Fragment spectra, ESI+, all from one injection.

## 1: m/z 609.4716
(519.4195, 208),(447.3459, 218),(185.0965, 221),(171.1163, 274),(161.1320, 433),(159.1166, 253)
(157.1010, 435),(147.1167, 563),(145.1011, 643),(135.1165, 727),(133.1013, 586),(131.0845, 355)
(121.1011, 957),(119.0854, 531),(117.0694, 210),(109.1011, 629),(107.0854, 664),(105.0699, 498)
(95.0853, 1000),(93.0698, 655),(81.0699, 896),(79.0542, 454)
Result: Small ions: 171.1163 C13H15+, 161.1320 C12H17+, 159.1166 C12H15+, 157.1010 C12H13+, 147.1167 C11H15+, 135.1165 C10H15+, 121.1011 C9H13+, 119.0854 C9H11+, 117.0694 C9H9+, 109.1011 C8H13+, 107.0854 C8H11+, 105.0699 C8H9+, 95.0853 C7H11+, 93.0698 C7H9+, 81.0699 C6H9+, 79.0542 C6H7+. Elutes at 9.9 min.

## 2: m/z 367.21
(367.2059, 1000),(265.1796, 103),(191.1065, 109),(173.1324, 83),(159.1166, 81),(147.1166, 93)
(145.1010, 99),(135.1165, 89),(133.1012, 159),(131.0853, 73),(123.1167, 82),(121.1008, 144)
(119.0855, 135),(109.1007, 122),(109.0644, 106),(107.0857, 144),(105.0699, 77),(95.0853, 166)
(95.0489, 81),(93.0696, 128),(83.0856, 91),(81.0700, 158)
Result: Small ions: 173.1324 C13H17+, 159.1166 C12H15+, 147.1166 C11H15+, 135.1165 C10H15+, 131.0853 C10H11+, 123.1167 C9H15+, 121.1008 C9H13+, 119.0855 C9H11+, 109.1007 C8H13+, 109.0644 C7H9O+, 107.0857 C8H11+, 105.0699 C8H9+, 95.0853 C7H11+, 95.0489 C6H7O+, 93.0696 C7H9+, 83.0856 C6H11+, 81.0700 C6H9+. Elutes at 10.4 min.

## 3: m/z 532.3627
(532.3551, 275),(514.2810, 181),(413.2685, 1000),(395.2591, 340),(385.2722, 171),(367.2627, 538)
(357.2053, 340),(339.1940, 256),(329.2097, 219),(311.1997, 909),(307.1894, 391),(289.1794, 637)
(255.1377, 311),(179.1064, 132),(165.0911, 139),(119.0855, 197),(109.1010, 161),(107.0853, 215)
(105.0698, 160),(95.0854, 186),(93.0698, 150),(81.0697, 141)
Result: Small ions: 165.0911 C10H13O2+, 119.0855 C9H11+, 109.1010 C8H13+, 107.0853 C8H11+, 105.0698 C8H9+, 95.0854 C7H11+, 93.0698 C7H9+, 81.0697 C6H9+. Elutes at 10.6 min.

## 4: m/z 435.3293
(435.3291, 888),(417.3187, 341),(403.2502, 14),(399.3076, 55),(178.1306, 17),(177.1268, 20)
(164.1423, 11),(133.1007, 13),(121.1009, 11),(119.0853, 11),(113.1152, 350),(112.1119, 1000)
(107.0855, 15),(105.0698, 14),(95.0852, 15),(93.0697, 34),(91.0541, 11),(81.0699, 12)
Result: The ion is C26H44NO4+. The selected precursor is its M+1 isotope peak. Elutes at 10.0 min.

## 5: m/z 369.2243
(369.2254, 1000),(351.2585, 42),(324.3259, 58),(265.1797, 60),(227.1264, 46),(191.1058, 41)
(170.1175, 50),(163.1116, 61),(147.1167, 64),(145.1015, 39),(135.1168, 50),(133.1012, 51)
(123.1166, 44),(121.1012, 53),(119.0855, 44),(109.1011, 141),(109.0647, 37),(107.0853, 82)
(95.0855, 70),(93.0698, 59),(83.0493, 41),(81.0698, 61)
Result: Small ions: 170.1175 C9H16NO2+, 163.1116 C11H15O+, 147.1167 C11H15+, 135.1168 C10H15+, 123.1166 C9H15+, 121.1012 C9H13+, 119.0855 C9H11+, 109.1011 C8H13+, 109.0647 C7H9O+, 107.0853 C8H11+, 95.0855 C7H11+, 93.0698 C7H9+, 83.0493 C5H7O+, 81.0698 C6H9+. Elutes at 10.5 min.

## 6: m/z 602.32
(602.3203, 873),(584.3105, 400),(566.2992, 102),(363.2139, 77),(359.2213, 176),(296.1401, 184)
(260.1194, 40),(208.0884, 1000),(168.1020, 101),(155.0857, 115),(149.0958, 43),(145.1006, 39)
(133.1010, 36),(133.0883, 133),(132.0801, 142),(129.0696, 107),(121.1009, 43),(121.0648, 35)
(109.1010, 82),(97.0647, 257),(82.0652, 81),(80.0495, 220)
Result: Small ions: 168.1020 C9H14NO2+, 155.0857 C12H11+, 132.0801 C9H10N+, 129.0696 C10H9+, 109.1010 C8H13+, 97.0647 C6H9O+, 82.0652 C5H8N+, 80.0495 C5H6N+. Elutes at 10.0 min.

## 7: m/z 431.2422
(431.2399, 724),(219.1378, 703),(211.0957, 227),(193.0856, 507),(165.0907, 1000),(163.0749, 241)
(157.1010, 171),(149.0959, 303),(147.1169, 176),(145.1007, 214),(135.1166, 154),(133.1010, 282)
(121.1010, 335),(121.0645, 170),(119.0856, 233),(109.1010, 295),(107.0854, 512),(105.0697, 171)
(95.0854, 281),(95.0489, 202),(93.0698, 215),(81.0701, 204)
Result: Small ions: 157.1010 C12H13+, 149.0959 C10H13O+, 147.1169 C11H15+, 135.1166 C10H15+, 121.1010 C9H13+, 121.0645 C8H9O+, 119.0856 C9H11+, 109.1010 C8H13+, 107.0854 C8H11+, 105.0697 C8H9+, 95.0854 C7H11+, 95.0489 C6H7O+, 93.0698 C7H9+, 81.0701 C6H9+. Elutes at 10.2 min.

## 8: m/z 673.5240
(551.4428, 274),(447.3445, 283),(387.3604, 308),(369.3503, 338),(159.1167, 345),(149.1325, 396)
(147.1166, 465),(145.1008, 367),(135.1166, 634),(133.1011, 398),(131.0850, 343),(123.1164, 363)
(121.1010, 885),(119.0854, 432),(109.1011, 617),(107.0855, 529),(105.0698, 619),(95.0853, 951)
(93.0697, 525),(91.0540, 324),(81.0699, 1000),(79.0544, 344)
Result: Small ions: 159.1167 C12H15+, 149.1325 C11H17+, 147.1166 C11H15+, 135.1166 C10H15+, 131.0850 C10H11+, 123.1164 C9H15+, 121.1010 C9H13+, 119.0854 C9H11+, 109.1011 C8H13+, 107.0855 C8H11+, 105.0698 C8H9+, 95.0853 C7H11+, 93.0697 C7H9+, 91.0540 C7H7+, 81.0699 C6H9+, 79.0544 C6H7+. Elutes at 9.8 min.
